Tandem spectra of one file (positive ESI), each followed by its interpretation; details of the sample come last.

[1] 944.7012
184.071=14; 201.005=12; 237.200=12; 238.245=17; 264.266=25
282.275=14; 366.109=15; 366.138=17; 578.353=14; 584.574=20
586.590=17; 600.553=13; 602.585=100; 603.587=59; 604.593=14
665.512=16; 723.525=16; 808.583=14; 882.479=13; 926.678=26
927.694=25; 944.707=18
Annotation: Best ion formula, uncertain: C52H98NO13+. Confidence 0.81. Elutes at 8.9 min.
Fragment ions: m/z 944.707 C52H98NO13+ precursor; m/z 927.694 C52H97NO12+•; m/z 808.583 C42H82NO13+ (loss of C10H16); m/z 723.525 C38H75O12+; m/z 602.585 C40H76NO2+; m/z 600.553 C36H74NO5+; m/z 586.590 C40H76NO+; m/z 578.353 C28H52NO11+; m/z 366.138 C14H24NO10+; m/z 366.109 C21H18O6+•

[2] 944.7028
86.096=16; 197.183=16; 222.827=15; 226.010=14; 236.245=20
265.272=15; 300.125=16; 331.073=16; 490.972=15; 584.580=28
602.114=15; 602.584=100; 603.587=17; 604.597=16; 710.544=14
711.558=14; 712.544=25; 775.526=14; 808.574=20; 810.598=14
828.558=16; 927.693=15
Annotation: Likely the lipid Hex2Cer 40:2;O2 (C52H97NO13, [M+H]+). Confidence 0.74. Elutes at 9.4 min.
Fragment ions: m/z 828.558 C45H80O13+•; m/z 810.598 C42H84NO13+ (loss of C10H14); m/z 808.574 C42H82NO13+ (loss of C10H16); m/z 712.544 C41H76O9+•; m/z 711.558 C38H79O11+; m/z 710.544 C37H76NO11+; m/z 602.584 C40H76NO2+; m/z 584.580 C40H74NO+; m/z 300.125 C17H18NO4+; m/z 226.010 C9H6O7+•; m/z 86.096 C5H12N+

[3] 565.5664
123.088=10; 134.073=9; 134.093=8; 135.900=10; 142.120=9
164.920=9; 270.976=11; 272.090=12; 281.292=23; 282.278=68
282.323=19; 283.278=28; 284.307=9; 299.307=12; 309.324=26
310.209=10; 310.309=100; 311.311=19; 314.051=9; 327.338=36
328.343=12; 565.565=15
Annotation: Best ion formula, uncertain: C36H73N2O2+. Confidence 0.76. Elutes at 10.4 min.
Possible structures for C36H72N2O2 [M+H]+ (probability): 0.20 N-[2-(hexadecanoylamino)ethyl]octadecanamide, CCCCCCCCCCCCCCCCCC(=O)NCCNC(=O)CCCCCCCCCCCCCCC; 0.17 N-[4-(hexadecanoylamino)butyl]hexadecanamide, CCCCCCCCCCCCCCCC(=O)NCCCCNC(=O)CCCCCCCCCCCCCCC; 0.63 none of these
Fragment ions: m/z 565.565 C36H73N2O2+ precursor; m/z 327.338 C20H43N2O+; m/z 310.309 C20H40NO+; m/z 299.307 C18H39N2O+; m/z 282.278 C18H36NO+

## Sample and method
Species: Homo sapiens
MS platform: maXis
Method: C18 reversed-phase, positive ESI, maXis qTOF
Material: sputum
Title: Cross Sectional CF Sputum Samples
Keywords: cystic fibrosis, sputum
